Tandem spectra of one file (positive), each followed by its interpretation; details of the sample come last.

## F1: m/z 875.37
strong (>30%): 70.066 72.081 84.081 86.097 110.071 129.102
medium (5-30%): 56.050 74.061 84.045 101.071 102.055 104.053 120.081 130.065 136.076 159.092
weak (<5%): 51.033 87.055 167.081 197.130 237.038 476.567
Low-mass fragments fit 159.092 C10H11N2+, 136.076 C8H10NO+, 130.065 C9H8N+, 129.102 C6H13N2O+, 120.081 C8H10N+, 110.071 C5H8N3+, 102.055 C4H8NO2+, 101.071 C4H9N2O+, 86.097 C5H12N+, 84.081 C5H10N+, 84.045 C4H6NO+, 74.061 C3H8NO+, 72.081 C4H10N+, 70.066 C4H8N+, 56.050 C3H6N+. Often a marker: 159.092 (tryptophan immonium), 136.076 (tyrosine immonium), 120.081 (phenylalanine immonium); isomers are possible. RT = 3.9 min

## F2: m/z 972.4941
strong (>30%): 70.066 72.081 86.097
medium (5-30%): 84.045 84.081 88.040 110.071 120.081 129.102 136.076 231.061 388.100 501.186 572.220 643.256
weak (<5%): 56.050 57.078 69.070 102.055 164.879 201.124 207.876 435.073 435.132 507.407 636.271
Ion formula probably C50H67N8O12+. What was isolated is the M+1 isotope of that ion. Estimated probability 0.55. RT = 3.9 min

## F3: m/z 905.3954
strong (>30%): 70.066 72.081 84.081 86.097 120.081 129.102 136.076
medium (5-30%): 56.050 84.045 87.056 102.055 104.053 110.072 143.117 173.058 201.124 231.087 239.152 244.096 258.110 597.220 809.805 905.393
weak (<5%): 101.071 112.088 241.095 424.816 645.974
Low-mass fragments fit 136.076 C8H10NO+, 129.102 C6H13N2O+, 120.081 C8H10N+, 102.055 C4H8NO2+, 87.056 C3H7N2O+, 86.097 C5H12N+, 84.081 C5H10N+, 84.045 C4H6NO+, 72.081 C4H10N+, 70.066 C4H8N+, 56.050 C3H6N+. Often a marker: 136.076 (tyrosine immonium), 120.081 (phenylalanine immonium), 86.097 (leucine or isoleucine immonium); isomers are possible. RT = 3.9 min

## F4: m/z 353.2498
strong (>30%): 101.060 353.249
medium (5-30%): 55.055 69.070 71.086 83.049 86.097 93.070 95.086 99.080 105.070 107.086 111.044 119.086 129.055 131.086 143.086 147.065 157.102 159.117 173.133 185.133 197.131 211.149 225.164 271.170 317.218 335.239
Low-mass fragments fit 159.117 C12H15+, 157.102 C12H13+, 143.086 C11H11+, 131.086 C10H11+, 129.055 C6H9O3+, 119.086 C9H11+, 111.044 C6H7O2+, 107.086 C8H11+, 105.070 C8H9+, 101.060 C5H9O2+, 99.080 C6H11O+, 95.086 C7H11+, 93.070 C7H9+, 86.097 C5H12N+, 83.049 C5H7O+, 71.086 C5H11+, 69.070 C5H9+, 55.055 C4H7+. Often a marker: 86.097 (leucine or isoleucine immonium); isomers are possible. RT = 3.9 min

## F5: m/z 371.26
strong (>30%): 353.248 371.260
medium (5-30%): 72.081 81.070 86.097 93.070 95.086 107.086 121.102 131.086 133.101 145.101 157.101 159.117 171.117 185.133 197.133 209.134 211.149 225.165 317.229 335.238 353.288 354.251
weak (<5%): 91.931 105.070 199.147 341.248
Low-mass fragments fit 171.117 C13H15+, 159.117 C12H15+, 157.101 C12H13+, 145.101 C11H13+, 133.101 C10H13+, 131.086 C10H11+, 121.102 C9H13+, 107.086 C8H11+, 95.086 C7H11+, 93.070 C7H9+, 86.097 C5H12N+, 81.070 C6H9+, 72.081 C4H10N+. RT = 3.9 min

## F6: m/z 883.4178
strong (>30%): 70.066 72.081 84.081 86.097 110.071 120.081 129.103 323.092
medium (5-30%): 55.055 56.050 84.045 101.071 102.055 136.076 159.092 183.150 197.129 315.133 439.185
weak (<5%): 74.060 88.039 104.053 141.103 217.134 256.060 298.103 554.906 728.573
Low-mass fragments fit 159.092 C10H11N2+, 136.076 C8H10NO+, 129.103 C6H13N2O+, 120.081 C8H10N+, 110.071 C5H8N3+, 102.055 C4H8NO2+, 101.071 C4H9N2O+, 86.097 C5H12N+, 84.081 C5H10N+, 84.045 C4H6NO+, 72.081 C4H10N+, 70.066 C4H8N+, 56.050 C3H6N+, 55.055 C4H7+. Often a marker: 159.092 (tryptophan immonium), 136.076 (tyrosine immonium), 120.081 (phenylalanine immonium); isomers are possible. RT = 3.9 min

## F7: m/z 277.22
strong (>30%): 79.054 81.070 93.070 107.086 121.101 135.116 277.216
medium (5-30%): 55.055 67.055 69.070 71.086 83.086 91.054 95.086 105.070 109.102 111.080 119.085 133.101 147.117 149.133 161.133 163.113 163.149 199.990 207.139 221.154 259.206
Low-mass fragments fit 71.086 C5H11+, 69.070 C5H9+, 67.055 C5H7+, 55.055 C4H7+. RT = 4.0 min

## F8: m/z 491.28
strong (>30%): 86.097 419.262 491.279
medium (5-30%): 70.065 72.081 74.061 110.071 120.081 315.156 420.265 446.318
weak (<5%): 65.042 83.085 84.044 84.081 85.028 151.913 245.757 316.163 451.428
Low-mass fragments fit 120.081 C8H10N+, 110.071 C5H8N3+, 86.097 C5H12N+, 72.081 C4H10N+, 70.065 C4H8N+. Often a marker: 86.097 (leucine or isoleucine immonium), 70.065 (proline immonium); isomers are possible. RT = 4.0 min

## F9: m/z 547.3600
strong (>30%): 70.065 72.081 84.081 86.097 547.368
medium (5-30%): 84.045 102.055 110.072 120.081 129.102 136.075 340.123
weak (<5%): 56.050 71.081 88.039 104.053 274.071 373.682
Ion C30H48N3O6+, likely [M+H]+ of C30H47N3O6; structure open. What was isolated is the M+1 isotope of that ion. Estimated probability 0.71. RT = 4.1 min

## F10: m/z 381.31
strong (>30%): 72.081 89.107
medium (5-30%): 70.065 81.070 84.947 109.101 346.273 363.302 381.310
Low-mass fragments fit 109.101 C8H13+, 89.107 C4H13N2+, 81.070 C6H9+, 72.081 C4H10N+, 70.065 C4H8N+. Often a marker: 70.065 (proline immonium); isomers are possible. RT = 4.1 min

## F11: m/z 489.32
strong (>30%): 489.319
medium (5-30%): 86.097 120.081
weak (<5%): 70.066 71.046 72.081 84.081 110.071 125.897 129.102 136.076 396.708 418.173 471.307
Low-mass fragments fit 136.076 C8H10NO+, 120.081 C8H10N+, 110.071 C5H8N3+, 86.097 C5H12N+, 84.081 C5H10N+, 72.081 C4H10N+, 70.066 C4H8N+. Often a marker: 120.081 (phenylalanine immonium), 86.097 (leucine or isoleucine immonium), 70.066 (proline immonium); isomers are possible. RT = 4.1 min

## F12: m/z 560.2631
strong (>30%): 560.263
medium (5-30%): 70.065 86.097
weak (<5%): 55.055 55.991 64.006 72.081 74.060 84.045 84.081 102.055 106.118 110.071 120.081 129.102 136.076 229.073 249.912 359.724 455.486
Low-mass fragments fit 129.102 C6H13N2O+, 120.081 C8H10N+, 110.071 C5H8N3+, 102.055 C4H8NO2+, 86.097 C5H12N+, 84.081 C5H10N+, 84.045 C4H6NO+, 74.060 C3H8NO+, 72.081 C4H10N+, 70.065 C4H8N+, 55.055 C4H7+. Often a marker: 120.081 (phenylalanine immonium), 86.097 (leucine or isoleucine immonium), 84.081 (lysine or pipecolate immonium); isomers are possible. RT = 4.1 min

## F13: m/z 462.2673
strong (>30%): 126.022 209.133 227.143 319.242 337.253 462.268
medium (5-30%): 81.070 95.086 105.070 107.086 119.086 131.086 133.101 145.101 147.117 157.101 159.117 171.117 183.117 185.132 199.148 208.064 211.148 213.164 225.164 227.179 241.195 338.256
Low-mass fragments fit 171.117 C13H15+, 159.117 C12H15+, 157.101 C12H13+, 147.117 C11H15+, 145.101 C11H13+, 133.101 C10H13+, 131.086 C10H11+, 119.086 C9H11+, 107.086 C8H11+, 105.070 C8H9+, 95.086 C7H11+, 81.070 C6H9+. RT = 4.1 min

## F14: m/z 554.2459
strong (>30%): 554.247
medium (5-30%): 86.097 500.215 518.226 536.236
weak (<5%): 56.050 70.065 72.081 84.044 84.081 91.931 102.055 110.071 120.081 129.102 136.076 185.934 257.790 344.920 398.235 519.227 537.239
Low-mass fragments fit 129.102 C6H13N2O+, 120.081 C8H10N+, 110.071 C5H8N3+, 102.055 C4H8NO2+, 86.097 C5H12N+, 84.081 C5H10N+, 84.044 C4H6NO+, 72.081 C4H10N+, 70.065 C4H8N+, 56.050 C3H6N+. Often a marker: 120.081 (phenylalanine immonium), 86.097 (leucine or isoleucine immonium), 84.081 (lysine or pipecolate immonium); isomers are possible. RT = 4.1 min

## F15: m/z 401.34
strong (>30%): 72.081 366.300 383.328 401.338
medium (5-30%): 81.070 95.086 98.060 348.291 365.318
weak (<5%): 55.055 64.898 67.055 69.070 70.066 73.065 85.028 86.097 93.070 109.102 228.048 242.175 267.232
Low-mass fragments fit 95.086 C7H11+, 85.028 C4H5O2+, 81.070 C6H9+, 73.065 C4H9O+, 72.081 C4H10N+, 70.066 C4H8N+, 69.070 C5H9+, 55.055 C4H7+. RT = 4.2 min

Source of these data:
Species: Mus musculus
MS platform: Q Exactive
Sample: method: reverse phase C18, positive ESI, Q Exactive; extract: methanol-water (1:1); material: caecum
Dataset: ABX 3D Mouse Plates 1-16
